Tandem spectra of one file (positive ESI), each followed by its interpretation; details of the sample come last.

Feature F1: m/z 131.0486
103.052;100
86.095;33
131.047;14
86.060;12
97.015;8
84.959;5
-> Mass differences fit CO to 103.052. It comes off at 32 s.

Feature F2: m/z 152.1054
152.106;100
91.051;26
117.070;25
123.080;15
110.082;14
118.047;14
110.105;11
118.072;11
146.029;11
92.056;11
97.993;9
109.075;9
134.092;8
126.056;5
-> By mass alone: 123.080 C8H11O+, 109.075 C6H9N2+. It comes off at 38 s.

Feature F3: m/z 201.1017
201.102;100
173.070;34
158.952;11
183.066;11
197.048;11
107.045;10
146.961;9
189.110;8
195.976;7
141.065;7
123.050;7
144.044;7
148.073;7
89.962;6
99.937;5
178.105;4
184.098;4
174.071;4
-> C12H13N2O+; most likely C12H12N2O as [M+H]+. No structure assigned. It comes off at 65 s.

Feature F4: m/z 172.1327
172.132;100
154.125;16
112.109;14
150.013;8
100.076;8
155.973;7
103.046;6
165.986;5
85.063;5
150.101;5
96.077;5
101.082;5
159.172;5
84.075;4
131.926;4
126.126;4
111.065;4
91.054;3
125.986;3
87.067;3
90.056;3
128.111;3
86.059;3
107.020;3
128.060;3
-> Ion formula probably C9H18NO2+. It comes off at 116 s.

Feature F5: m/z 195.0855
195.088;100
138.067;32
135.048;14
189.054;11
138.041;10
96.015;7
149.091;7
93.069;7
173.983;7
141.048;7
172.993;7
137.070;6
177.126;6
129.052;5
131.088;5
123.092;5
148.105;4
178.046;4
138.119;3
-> By mass alone: 149.091 C5H13N2O3+. It comes off at 120 s.

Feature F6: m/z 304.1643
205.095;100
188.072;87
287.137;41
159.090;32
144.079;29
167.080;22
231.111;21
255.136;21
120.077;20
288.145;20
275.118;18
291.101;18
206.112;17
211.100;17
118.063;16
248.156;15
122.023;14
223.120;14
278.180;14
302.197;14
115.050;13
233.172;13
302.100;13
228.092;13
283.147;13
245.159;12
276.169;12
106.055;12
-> Tentatively Val-trp, CC(C)C(N)C(=O)NC(Cc1c[nH]c2ccccc12)C(=O)O or a related isomer (C16H21N3O3, [M+H]+). It comes off at 140 s.

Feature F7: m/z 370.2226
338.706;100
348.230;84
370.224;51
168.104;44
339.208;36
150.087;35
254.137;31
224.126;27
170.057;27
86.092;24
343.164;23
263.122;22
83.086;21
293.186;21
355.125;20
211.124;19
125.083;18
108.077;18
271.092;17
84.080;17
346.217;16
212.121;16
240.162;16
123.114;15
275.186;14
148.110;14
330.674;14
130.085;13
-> By mass alone: 84.080 C5H10N+. Commonly read as 84.080 (lysine or pipecolate immonium), though other structures fit. It comes off at 169 s.

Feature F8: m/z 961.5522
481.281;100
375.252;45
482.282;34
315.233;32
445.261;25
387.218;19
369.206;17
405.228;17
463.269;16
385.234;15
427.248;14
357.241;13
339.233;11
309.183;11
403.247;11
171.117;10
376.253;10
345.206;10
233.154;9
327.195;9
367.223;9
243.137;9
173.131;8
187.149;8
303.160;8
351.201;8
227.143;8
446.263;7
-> Ion formula probably C52H81O16+. It comes off at 175 s.
Peak assignments: 171.117 C13H15+ | 173.131 C13H17+ | 227.143 C16H19O+ | 243.137 C16H19O2+ | 309.183 C21H25O2+ | 327.195 C21H27O3+ | 345.206 C21H29O4+ | 351.201 C16H31O8+ | 357.241 C23H33O3+ | 367.223 C24H31O3+ | 369.206 C23H29O4+ | 375.252 C23H35O4+ | 385.234 C24H33O4+ | 387.218 C16H35O10+ | 403.247 C24H35O5+ | 427.248 C26H35O5+ | 445.261 C19H41O11+ | 463.269 C26H39O7+

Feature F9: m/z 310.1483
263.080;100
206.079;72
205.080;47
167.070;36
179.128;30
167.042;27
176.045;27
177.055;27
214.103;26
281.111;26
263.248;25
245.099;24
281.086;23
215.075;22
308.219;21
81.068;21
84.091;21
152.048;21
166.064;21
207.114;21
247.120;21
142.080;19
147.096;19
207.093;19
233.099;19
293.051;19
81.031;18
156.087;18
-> By mass alone: 167.070 C9H11O3+. It comes off at 175 s.

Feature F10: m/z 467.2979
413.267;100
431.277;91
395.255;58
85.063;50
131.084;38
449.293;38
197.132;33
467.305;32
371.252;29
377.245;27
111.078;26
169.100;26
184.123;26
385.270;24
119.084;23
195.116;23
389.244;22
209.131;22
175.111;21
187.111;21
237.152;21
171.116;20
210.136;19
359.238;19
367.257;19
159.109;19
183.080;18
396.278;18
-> Ion formula probably C26H43O7+. It comes off at 179 s.
Peak assignments: 119.084 C9H11+ | 131.084 C10H11+ | 169.100 C13H13+ | 171.116 C13H15+ | 175.111 C12H15O+ | 183.080 C13H11O+ | 184.123 C14H16+• | 187.111 C13H15O+ | 195.116 C15H15+ | 197.132 C15H17+ | 209.131 C16H17+ | 359.238 C19H35O6+ loss of C7H8O | 377.245 C26H33O2+ loss of H10O5 | 385.270 C25H37O3+ loss of CH6O4 | 395.255 C26H35O3+ loss of H8O4 | 413.267 C26H37O4+ loss of 3 H2O | 431.277 C26H39O5+ loss of 2 H2O

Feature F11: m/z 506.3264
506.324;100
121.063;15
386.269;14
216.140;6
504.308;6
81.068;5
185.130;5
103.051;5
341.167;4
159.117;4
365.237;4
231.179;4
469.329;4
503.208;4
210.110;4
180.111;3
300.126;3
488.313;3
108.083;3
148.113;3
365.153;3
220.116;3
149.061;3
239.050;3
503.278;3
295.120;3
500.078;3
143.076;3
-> Mass differences fit H2O to 488.313. By mass alone: 159.117 C12H15+. It comes off at 181 s.

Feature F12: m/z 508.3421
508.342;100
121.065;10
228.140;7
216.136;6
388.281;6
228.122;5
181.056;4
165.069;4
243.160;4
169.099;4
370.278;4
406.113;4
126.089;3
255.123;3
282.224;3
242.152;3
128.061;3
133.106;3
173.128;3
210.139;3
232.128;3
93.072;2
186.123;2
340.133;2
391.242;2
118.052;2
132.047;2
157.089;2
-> By mass alone: 169.099 C13H13+, 121.065 C8H9O+. It comes off at 186 s.

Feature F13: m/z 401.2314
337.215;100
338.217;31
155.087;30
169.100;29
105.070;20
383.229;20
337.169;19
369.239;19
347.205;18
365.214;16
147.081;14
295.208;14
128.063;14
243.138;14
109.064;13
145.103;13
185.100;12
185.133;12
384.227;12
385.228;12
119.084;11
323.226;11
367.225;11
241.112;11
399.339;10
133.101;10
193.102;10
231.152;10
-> Ion formula C24H33O5+; adduct and structure open. It comes off at 197 s.

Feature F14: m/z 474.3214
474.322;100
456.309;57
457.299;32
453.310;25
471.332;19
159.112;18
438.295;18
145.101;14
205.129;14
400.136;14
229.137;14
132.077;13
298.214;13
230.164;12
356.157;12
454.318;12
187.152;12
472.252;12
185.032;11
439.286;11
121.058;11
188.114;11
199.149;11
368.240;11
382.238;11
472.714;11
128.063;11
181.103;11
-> Mass differences fit H2O to 456.309. By mass alone: 145.101 C11H13+. It comes off at 204 s.

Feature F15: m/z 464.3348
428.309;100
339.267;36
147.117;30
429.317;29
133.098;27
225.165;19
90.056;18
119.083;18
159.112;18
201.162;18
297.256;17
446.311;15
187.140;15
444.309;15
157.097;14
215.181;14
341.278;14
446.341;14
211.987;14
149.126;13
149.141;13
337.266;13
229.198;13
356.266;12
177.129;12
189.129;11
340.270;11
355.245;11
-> Ion formula C27H46NO5+; adduct and structure open. It comes off at 230 s.

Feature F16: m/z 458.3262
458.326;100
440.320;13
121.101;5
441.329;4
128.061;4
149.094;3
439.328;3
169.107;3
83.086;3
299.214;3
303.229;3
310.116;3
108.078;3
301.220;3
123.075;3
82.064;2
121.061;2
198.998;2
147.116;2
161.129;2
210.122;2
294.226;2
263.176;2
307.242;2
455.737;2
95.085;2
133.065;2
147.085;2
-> Ion formula probably C28H44NO4+. It comes off at 272 s.

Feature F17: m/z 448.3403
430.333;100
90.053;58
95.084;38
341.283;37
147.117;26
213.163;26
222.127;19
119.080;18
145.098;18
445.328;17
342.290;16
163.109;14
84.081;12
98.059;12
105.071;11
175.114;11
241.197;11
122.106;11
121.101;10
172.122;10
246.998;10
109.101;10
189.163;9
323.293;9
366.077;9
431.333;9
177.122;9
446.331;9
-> Ion formula C27H46NO4+; adduct and structure open. It comes off at 274 s.

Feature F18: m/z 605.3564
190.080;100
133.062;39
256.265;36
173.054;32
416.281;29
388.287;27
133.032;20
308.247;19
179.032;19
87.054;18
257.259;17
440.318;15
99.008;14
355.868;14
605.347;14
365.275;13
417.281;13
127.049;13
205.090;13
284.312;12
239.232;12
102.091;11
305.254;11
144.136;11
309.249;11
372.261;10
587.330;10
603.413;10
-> By mass alone: 173.054 C6H9N2O4+, 127.049 C5H7N2O2+, 87.054 C3H7N2O+. It comes off at 275 s.

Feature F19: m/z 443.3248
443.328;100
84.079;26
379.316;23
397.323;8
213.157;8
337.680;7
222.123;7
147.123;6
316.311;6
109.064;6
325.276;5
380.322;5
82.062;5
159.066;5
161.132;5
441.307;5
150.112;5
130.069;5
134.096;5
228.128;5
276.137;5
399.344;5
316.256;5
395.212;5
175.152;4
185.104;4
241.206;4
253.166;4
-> By mass alone: 161.132 C12H17+, 150.112 C6H16NO3+, 147.123 C5H15N4O+, 134.096 C9H12N+, 84.079 C5H10N+. Commonly read as 84.079 (lysine or pipecolate immonium), though other structures fit. It comes off at 276 s.

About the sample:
Organism or sample type: Homo sapiens
Mass spectrometer: maXis
Clinical group: healthy
Extract: methanol-water (1:1)
Method: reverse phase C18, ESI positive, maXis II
Material: feces
Title: twin study
